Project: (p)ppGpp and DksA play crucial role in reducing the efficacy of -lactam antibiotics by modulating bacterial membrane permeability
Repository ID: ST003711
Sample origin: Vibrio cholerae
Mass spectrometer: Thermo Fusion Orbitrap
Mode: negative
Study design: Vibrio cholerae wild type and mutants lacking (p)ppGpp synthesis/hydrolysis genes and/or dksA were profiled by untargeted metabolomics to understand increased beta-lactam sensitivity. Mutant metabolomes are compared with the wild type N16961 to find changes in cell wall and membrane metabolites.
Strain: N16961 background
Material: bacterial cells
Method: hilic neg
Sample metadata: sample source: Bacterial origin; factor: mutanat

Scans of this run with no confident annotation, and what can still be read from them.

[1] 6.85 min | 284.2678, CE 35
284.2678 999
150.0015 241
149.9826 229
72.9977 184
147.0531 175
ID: Best ion formula, uncertain: C18H35O2-. What was isolated is the M+1 isotope of that ion.

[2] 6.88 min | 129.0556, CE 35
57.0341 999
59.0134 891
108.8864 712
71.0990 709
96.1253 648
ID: Best ion formula, uncertain: C6H9O3-. Much of the strong signal is not assigned to this ion.

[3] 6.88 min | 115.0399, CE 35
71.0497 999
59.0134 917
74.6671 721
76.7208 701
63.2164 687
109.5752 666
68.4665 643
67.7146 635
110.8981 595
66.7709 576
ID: Best ion formula, uncertain: C5H7O3-. Much of the strong signal is not assigned to this ion. The spectrum may be mixed.

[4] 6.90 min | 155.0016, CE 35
59.0135 999 <C2H3O2->
78.9585 21
76.9696 16
94.9802 13
ID: Best ion formula, uncertain: C3H7O5S-. This spectrum alone may not be enough to confirm it.
Candidates for C3H8O5S [M-H]-, with the chance of each: LLQ, O=S(=O)(O)CC(O)CO, p=0.39; something else, p=0.61

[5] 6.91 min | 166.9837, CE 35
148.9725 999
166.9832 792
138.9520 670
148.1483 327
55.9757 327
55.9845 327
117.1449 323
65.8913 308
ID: Likely inorganic or metal-containing ion.

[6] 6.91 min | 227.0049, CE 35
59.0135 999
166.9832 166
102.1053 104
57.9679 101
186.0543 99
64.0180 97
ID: Ranked ion formulas (unconfirmed): C6H11O5S2-, score 0.18. The spectrum may be mixed.

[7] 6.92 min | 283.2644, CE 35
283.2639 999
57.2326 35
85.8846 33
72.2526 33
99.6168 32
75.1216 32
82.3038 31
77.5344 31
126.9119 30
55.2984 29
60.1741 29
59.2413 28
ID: Ion formula C18H35O2-; adduct and structure open. This scan alone may not settle the call.

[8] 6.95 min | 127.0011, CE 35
59.0135 999 <C2H3O2->
91.4852 105
69.1546 101
55.3903 99
63.0264 93
108.5512 77
55.3947 73
ID: Best ion formula, uncertain: C3H4NaO4-. This ion alone may not settle the call.

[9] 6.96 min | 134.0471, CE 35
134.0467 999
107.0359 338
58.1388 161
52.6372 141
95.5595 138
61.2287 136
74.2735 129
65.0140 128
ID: Ion formula C5H4N5-; adduct and structure open.

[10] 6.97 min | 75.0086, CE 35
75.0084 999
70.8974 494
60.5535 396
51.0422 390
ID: Ion formula C2H3O3-; adduct and structure open. May be an in-source fragment. Much of the strong signal is not assigned to this ion.

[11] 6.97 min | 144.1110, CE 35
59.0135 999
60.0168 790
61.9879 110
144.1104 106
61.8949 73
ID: Ion formula C8H15O2-; adduct and structure open. What was isolated is the M+1 isotope of that ion. The spectrum may be mixed.

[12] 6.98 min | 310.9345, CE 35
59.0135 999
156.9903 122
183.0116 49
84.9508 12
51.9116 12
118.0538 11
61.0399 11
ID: Reads as salt cluster ion (C4H10O9PK2-).

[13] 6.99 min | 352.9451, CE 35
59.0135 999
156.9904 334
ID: Reads as salt cluster ion (C6H12O10PK2-).

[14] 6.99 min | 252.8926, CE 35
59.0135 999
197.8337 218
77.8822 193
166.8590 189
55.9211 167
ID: Likely inorganic or metal-containing ion. The spectrum may be mixed.

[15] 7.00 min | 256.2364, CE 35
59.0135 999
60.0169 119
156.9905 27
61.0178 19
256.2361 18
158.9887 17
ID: Likely formula C16H32O2 ([M-H]-, ion C16H31O2-). What was isolated is the M+1 isotope of that ion. The spectrum may be mixed.
